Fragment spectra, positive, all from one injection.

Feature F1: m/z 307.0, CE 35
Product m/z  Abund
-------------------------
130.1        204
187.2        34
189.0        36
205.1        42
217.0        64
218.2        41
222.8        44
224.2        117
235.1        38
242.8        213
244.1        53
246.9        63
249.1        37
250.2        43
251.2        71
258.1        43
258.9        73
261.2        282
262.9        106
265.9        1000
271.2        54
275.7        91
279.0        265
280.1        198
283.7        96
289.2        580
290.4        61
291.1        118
Likely inorganic or metal-containing ion. A better scan would help confirm this. (p = 0.78). Elutes at 16.6 min.

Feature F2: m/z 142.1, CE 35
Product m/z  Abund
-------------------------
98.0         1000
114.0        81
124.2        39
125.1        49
Ion formula probably C6H12N3O+. A better scan would help confirm this. Elutes at 16.1 min.

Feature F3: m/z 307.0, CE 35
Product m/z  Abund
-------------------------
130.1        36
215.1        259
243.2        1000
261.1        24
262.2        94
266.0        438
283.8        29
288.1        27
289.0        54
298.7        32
Likely inorganic or metal-containing ion. A better scan would help confirm this. (p = 0.78). Elutes at 16.8 min.

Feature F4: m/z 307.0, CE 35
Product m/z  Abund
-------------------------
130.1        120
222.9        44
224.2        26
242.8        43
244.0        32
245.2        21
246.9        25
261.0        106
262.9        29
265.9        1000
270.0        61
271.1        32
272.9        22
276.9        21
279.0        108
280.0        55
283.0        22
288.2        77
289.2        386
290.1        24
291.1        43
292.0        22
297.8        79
Likely inorganic or metal-containing ion. A better scan would help confirm this. (p = 0.78). Elutes at 16.6 min.

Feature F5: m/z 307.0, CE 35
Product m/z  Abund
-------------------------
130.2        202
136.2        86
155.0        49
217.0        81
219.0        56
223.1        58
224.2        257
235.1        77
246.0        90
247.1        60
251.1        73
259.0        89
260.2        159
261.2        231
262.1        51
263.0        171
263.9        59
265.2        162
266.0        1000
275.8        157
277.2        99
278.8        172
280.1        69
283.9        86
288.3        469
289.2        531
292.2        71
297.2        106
Likely inorganic or metal-containing ion. A better scan would help confirm this. (p = 0.78). Elutes at 16.5 min.

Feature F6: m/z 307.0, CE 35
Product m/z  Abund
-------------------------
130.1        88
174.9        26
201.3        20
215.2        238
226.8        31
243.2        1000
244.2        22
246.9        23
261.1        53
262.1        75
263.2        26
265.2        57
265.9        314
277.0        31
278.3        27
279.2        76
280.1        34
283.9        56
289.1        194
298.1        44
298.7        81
Likely inorganic or metal-containing ion. A better scan would help confirm this. (p = 0.78). Elutes at 16.7 min.

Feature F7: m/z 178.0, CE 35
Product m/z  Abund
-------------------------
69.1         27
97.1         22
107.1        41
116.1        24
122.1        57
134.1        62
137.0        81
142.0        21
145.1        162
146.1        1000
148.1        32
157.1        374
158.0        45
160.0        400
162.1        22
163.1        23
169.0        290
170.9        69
Ion formula probably C6H12NOS2+. This ion alone may not settle the call. Elutes at 23.0 min.

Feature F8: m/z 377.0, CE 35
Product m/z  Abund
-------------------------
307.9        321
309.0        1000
Likely inorganic or metal-containing ion. (p = 0.65). Elutes at 16.1 min.

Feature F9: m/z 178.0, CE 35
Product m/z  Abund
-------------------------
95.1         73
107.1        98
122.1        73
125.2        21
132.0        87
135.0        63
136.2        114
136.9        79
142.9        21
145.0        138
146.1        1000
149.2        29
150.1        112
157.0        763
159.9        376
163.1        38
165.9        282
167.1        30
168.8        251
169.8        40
Ion formula probably C6H12NOS2+. This ion alone may not settle the call. Elutes at 23.0 min.

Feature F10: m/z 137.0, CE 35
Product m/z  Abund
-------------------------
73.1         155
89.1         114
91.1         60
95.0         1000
Ion formula probably C4H9OS2+. A better scan would help confirm this. Elutes at 23.1 min.

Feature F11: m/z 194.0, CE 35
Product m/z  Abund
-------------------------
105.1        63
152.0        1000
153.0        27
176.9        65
Likely inorganic or metal-containing ion. (p = 0.65). Elutes at 16.4 min.

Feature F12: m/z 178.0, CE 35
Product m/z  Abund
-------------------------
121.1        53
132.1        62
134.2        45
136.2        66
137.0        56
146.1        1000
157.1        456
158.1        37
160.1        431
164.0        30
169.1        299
Ion formula probably C6H12NOS2+. This ion alone may not settle the call. Elutes at 23.1 min.

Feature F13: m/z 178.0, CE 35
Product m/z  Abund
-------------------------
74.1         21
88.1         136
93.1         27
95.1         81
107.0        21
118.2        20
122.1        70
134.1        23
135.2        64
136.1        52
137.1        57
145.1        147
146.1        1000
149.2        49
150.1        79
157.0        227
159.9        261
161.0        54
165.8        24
Ion formula probably C6H12NOS2+. This ion alone may not settle the call. Elutes at 23.0 min.

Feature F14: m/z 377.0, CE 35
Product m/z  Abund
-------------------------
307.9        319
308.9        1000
Likely inorganic or metal-containing ion. (p = 0.65). Elutes at 16.3 min.

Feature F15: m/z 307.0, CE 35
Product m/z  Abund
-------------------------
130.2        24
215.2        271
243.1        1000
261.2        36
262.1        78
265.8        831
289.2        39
Likely inorganic or metal-containing ion. A better scan would help confirm this. (p = 0.78). Elutes at 16.8 min.

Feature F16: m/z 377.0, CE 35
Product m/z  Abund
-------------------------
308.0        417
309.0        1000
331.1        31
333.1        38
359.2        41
Likely inorganic or metal-containing ion. (p = 0.65). Elutes at 16.4 min.

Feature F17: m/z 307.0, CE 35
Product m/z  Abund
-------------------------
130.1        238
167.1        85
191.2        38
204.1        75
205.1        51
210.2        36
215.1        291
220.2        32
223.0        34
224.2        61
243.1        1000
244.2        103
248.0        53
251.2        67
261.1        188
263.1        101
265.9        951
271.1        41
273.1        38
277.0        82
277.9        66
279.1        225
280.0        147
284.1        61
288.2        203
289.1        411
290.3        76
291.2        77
Likely inorganic or metal-containing ion. A better scan would help confirm this. (p = 0.78). Elutes at 16.7 min.

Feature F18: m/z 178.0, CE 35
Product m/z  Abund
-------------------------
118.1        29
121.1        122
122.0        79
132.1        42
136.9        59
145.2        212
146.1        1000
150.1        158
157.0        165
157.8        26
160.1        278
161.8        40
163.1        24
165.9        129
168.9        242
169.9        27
Ion formula probably C6H12NOS2+. This ion alone may not settle the call. Elutes at 23.0 min.

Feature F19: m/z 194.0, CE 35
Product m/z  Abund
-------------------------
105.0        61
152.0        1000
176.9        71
Likely inorganic or metal-containing ion. (p = 0.65). Elutes at 16.3 min.

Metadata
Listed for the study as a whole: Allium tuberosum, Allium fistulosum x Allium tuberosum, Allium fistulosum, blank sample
Instrument: LTQ-FT (Thermo Fisher Scientific)
Sample: organism: Allium tuberosum; cultivar: Kinumidori; tissue: leaf
Title: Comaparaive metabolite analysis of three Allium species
